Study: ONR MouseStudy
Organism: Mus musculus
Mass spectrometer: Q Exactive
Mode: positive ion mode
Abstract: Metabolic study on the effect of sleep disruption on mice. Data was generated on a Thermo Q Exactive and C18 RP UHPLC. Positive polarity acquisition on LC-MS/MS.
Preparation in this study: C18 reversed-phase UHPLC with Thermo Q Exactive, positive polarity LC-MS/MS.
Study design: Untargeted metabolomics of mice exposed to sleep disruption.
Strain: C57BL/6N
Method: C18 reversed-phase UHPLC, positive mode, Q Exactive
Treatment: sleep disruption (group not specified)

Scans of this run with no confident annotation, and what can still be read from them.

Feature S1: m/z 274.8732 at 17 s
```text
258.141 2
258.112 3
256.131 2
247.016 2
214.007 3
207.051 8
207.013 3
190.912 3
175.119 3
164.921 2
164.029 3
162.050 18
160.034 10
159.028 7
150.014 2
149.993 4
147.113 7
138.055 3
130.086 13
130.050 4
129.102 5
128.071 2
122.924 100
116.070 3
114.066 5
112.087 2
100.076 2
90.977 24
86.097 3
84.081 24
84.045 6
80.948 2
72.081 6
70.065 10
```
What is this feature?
Low-mass fragments fit 72.081 C4H10N+, 70.065 C4H8N+.

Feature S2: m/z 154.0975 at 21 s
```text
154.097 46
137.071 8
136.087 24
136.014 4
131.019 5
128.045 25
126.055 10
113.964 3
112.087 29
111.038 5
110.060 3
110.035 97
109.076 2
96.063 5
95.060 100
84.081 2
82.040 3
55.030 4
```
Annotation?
Fragment formulas: 137.071 C7H9N2O+, 136.087 C7H10N3+, 112.087 C5H10N3+, 110.035 C4H4N3O+, 95.060 C5H7N2+. [M+H]+ of C7H11N3O; a weak lead is N-Acetylhistamine, CC(=O)NCCc1c[nH]cn1 or something close to it. (p = 0.51).
Ranked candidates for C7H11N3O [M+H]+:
N-Acetylhistamine, CC(=O)NCCc1c[nH]cn1, p=43%
other, p=57%

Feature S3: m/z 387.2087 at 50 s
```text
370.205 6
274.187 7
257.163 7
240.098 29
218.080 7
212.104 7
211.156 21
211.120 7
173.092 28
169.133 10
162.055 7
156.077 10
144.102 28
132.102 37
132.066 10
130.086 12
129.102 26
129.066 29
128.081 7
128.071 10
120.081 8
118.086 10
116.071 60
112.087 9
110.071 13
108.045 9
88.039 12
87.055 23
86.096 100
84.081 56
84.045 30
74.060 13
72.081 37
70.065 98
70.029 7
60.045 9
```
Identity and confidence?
Low-mass fragments fit 116.071 C5H10NO2+, 86.096 C5H12N+, 84.081 C5H10N+, 72.081 C4H10N+, 70.065 C4H8N+. Possible markers: 86.096 (leucine or isoleucine immonium), 84.081 (lysine or pipecolate immonium), 70.065 (proline immonium).

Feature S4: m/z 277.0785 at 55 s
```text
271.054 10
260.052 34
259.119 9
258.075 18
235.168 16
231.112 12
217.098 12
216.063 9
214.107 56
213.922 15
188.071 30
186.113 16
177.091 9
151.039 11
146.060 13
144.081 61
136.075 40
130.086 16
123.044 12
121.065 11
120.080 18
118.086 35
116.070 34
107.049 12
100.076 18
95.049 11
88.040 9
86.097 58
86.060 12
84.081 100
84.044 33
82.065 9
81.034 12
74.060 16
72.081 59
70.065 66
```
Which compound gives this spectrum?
Ranked ion formulas (unconfirmed): C11H14N2NaO5+, score 0.22; C6H18N2O8P+, score 0.19; C11H12F3N2O3+, score 0.19. Precursor loses NH3 to 260.052. Low-mass fragments fit 118.086 C5H12NO2+, 86.097 C5H12N+, 84.081 C5H10N+, 72.081 C4H10N+, 70.065 C4H8N+. Possible markers: 86.097 (leucine or isoleucine immonium), 84.081 (lysine or pipecolate immonium), 70.065 (proline immonium).

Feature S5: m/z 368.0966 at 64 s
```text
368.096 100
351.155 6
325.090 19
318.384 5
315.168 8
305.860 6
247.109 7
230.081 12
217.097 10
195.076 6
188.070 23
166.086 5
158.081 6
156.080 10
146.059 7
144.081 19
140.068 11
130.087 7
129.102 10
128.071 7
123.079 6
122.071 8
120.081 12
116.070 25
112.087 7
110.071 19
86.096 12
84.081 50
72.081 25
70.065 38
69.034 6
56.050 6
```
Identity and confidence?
Precursor loses HNCO to 325.090. Low-mass fragments fit 144.081 C10H10N+, 116.070 C5H10NO2+, 84.081 C5H10N+, 72.081 C4H10N+, 70.065 C4H8N+. Possible markers: 84.081 (lysine or pipecolate immonium), 70.065 (proline immonium).

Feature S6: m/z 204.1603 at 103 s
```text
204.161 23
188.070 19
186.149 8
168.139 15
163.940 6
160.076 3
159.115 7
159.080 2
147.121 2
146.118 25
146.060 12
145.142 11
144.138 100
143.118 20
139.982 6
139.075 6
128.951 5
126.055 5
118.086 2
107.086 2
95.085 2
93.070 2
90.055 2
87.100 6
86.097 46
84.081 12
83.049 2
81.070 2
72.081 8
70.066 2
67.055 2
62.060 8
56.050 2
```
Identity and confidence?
Fragment formulas: 168.139 C10H18NO+, 146.118 C7H16NO2+, 144.138 C8H18NO+, 86.097 C5H12N+, 84.081 C5H10N+, 62.060 C2H8NO+. C10H22NO3+; most likely C10H21NO3 as [M+H]+. No structure assigned. (p = 0.85)

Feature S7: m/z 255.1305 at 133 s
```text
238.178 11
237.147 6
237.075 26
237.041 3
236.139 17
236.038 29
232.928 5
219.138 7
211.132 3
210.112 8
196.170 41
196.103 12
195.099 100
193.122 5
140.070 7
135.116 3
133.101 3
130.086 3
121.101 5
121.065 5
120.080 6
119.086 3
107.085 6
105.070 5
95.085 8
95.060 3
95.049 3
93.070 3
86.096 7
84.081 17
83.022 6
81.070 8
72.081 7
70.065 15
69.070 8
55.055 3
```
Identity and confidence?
Low-mass fragments fit 95.085 C7H11+, 84.081 C5H10N+, 81.070 C6H9+, 70.065 C4H8N+, 69.070 C5H9+. Possible markers: 84.081 (lysine or pipecolate immonium), 70.065 (proline immonium).

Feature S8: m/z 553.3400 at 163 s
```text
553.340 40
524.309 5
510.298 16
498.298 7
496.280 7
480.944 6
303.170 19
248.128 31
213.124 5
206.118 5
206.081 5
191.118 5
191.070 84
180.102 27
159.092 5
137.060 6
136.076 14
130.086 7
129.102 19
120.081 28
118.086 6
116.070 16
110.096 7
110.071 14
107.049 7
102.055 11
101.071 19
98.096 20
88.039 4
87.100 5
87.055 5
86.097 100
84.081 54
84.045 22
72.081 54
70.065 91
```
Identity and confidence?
C31H45N4O5+; most likely C31H44N4O5 as [M+H]+. No structure assigned. A better scan would help confirm this. (p = 0.86)
